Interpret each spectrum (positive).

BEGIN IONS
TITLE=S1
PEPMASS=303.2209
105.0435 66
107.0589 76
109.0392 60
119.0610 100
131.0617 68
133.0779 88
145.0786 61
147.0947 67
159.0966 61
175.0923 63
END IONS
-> Formula: undetermined. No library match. RT = 40 s

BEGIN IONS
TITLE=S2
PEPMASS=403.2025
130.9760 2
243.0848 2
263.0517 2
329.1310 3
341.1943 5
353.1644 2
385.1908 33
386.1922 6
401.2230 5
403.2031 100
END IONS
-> Ion formula probably C25H27N2O3+. RT = 81 s.
Assigned peaks: 403.2031: precursor; 385.1908: C25H25N2O2+ (loss of H2O); 353.1644: C24H21N2O+ (loss of CH6O2)

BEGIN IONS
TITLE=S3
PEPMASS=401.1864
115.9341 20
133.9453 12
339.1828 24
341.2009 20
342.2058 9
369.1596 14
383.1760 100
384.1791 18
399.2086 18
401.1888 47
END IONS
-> Mass differences fit H2O to 383.1760, CH4O to 369.1596. Tentative formulas, best first: C25H25N2O3+ 0.86. If right, neutral C25H24N2O3, [M+H]+. Assuming C25H25N2O3+: main product ions: 383.1760 C25H23N2O2+, 369.1596 C24H21N2O2+. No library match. RT = 89 s

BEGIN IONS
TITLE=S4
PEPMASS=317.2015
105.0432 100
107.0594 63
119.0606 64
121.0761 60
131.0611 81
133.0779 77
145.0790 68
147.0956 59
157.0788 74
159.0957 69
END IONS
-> Small ions: 121.0761 C7H9N2+, 119.0606 C7H7N2+. Formula: undetermined. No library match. RT = 144 s

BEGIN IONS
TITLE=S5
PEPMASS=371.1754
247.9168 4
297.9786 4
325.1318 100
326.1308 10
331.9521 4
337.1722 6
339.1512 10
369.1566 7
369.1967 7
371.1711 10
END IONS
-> Mass differences fit C2H6O to 325.1318. Tentative formulas, best first: C16H27N4O4S+ 0.13. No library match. RT = 149 s

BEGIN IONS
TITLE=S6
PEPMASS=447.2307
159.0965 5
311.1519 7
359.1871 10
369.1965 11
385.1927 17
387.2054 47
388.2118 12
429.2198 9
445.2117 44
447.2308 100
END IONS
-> Mass differences fit H2O to 429.2198. Formula: undetermined. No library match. RT = 161 s

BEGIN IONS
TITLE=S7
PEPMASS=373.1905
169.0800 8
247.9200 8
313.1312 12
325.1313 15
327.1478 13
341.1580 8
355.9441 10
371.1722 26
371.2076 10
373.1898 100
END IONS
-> Mass differences fit C2H6O to 327.1478. Formula: undetermined. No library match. RT = 162 s

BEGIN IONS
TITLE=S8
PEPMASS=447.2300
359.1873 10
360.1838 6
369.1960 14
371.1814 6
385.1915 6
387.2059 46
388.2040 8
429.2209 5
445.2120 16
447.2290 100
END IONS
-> Tentative formulas, best first: C27H31N2O4+ 0.12. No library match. RT = 164 s

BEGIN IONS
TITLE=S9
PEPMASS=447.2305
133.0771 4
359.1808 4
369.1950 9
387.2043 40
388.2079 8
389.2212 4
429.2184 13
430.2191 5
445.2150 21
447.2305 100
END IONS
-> Mass differences fit H2O to 429.2184. Formula: undetermined. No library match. RT = 168 s

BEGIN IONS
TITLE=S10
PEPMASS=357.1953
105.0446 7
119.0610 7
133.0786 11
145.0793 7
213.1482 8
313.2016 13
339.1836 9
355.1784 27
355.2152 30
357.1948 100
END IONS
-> Mass differences fit H2O to 339.1836. Small ions: 105.0446 C6H5N2+. Formula: undetermined. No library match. RT = 189 s

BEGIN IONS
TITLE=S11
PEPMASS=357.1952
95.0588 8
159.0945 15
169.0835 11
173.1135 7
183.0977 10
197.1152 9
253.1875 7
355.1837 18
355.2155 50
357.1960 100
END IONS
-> Formula: undetermined. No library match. RT = 192 s

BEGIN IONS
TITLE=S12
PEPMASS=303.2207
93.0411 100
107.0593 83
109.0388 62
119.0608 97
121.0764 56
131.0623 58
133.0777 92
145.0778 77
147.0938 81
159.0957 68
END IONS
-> Formula: undetermined. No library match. RT = 192 s

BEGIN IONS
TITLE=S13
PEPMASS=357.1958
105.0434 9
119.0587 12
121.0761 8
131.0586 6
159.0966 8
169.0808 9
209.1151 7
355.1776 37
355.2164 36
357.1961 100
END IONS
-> Small ions: 121.0761 C7H9N2+. Formula: undetermined. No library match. RT = 194 s

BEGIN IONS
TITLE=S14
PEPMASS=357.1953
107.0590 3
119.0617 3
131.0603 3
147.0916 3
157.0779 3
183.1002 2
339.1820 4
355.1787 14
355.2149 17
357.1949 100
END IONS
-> Small ions: 147.0916 C9H11N2+, 131.0603 C8H7N2+. Formula: undetermined. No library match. RT = 195 s

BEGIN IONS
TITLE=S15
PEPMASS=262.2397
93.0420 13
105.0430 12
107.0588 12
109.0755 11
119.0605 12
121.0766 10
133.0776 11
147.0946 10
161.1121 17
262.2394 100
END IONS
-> Formula: undetermined. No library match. RT = 200 s

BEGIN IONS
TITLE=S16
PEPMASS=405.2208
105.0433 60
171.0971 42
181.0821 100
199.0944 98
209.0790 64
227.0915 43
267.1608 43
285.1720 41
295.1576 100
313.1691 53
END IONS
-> Formula: undetermined. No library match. RT = 201 s

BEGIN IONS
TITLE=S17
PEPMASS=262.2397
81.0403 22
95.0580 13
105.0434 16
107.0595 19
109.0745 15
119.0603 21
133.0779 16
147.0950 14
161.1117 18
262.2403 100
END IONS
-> Formula: undetermined. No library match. RT = 203 s

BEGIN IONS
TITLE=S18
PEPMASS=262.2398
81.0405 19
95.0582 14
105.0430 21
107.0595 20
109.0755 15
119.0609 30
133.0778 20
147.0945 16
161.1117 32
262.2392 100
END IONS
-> Formula: undetermined. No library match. RT = 205 s

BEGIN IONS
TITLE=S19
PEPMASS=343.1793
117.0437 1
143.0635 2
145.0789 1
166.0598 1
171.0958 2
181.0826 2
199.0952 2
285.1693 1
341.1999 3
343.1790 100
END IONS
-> Formula: undetermined. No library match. RT = 205 s

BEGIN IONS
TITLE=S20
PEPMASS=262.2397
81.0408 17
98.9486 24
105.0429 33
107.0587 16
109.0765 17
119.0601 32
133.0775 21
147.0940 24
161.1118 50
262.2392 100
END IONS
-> Formula: undetermined. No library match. RT = 206 s

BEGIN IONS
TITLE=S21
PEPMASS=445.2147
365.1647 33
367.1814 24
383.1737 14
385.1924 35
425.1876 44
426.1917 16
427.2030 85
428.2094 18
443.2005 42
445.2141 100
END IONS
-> Mass differences fit H2O to 427.2030, C2H4O2 to 385.1924. Formula: undetermined. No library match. RT = 208 s

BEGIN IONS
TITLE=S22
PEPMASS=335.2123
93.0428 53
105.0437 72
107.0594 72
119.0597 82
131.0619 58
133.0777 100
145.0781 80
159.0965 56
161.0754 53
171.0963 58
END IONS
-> Formula: undetermined. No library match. RT = 212 s

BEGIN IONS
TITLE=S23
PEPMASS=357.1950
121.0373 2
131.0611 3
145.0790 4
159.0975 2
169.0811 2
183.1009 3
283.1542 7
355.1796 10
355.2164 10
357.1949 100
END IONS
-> Formula: undetermined. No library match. RT = 212 s

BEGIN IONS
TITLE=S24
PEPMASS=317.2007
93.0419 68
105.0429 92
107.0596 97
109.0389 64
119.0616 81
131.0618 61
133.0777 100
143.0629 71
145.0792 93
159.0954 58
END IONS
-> Formula: undetermined. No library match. RT = 213 s

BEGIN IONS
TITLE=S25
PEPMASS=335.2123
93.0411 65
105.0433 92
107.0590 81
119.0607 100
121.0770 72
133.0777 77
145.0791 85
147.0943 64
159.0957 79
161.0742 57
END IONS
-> Small ions: 119.0607 C7H7N2+. Formula: undetermined. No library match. RT = 213 s

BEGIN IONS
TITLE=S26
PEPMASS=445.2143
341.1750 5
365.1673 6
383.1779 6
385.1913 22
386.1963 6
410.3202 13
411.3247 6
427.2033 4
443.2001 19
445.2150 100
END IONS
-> Mass differences fit H2O to 427.2033, C2H4O2 to 385.1913. Formula: undetermined. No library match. RT = 213 s

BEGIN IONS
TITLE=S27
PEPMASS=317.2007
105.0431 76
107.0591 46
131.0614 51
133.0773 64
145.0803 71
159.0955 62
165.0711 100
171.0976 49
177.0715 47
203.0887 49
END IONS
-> Formula: undetermined. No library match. RT = 214 s

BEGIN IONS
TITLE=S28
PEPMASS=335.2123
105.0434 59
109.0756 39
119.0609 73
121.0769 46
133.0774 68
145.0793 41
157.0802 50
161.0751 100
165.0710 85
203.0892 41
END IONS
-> Small ions: 119.0609 C7H7N2+, 109.0756 C6H9N2+. Formula: undetermined. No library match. RT = 215 s

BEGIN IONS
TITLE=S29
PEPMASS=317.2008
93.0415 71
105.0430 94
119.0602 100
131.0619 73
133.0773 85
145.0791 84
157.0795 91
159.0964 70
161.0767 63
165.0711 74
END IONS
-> Small ions: 119.0602 C7H7N2+. Formula: undetermined. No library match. RT = 216 s

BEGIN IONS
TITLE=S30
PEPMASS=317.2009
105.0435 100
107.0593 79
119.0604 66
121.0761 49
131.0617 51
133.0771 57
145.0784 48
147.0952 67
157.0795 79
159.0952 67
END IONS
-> Small ions: 121.0761 C7H9N2+, 119.0604 C7H7N2+. Formula: undetermined. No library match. RT = 217 s

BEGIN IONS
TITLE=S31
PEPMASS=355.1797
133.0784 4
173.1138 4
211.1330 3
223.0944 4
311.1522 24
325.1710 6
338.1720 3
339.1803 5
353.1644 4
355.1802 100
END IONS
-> Formula: undetermined. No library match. RT = 221 s

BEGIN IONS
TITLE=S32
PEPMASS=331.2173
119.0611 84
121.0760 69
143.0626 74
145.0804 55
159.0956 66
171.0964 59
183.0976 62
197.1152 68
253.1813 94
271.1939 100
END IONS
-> Small ions: 121.0760 C7H9N2+. Formula: undetermined. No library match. RT = 225 s

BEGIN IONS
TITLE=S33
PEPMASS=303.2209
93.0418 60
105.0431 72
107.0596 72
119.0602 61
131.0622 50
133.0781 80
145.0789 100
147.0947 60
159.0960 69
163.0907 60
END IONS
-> Formula: undetermined. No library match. RT = 226 s

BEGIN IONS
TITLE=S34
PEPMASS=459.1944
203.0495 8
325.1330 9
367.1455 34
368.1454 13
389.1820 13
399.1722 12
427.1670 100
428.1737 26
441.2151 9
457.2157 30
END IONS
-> Mass differences fit CH4O to 427.1670, C2H4O2 to 399.1722. Formula: undetermined. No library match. RT = 228 s

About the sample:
Organism: Sarcophyton glaucum
Mass spectrometer: maXis
Method: C18 reverse phase, ESI positive, maXis
Extract: dichloromethane-methanol (1:1)
Setting: marine, 5-30 m depth
Material: soft coral, dried
Study: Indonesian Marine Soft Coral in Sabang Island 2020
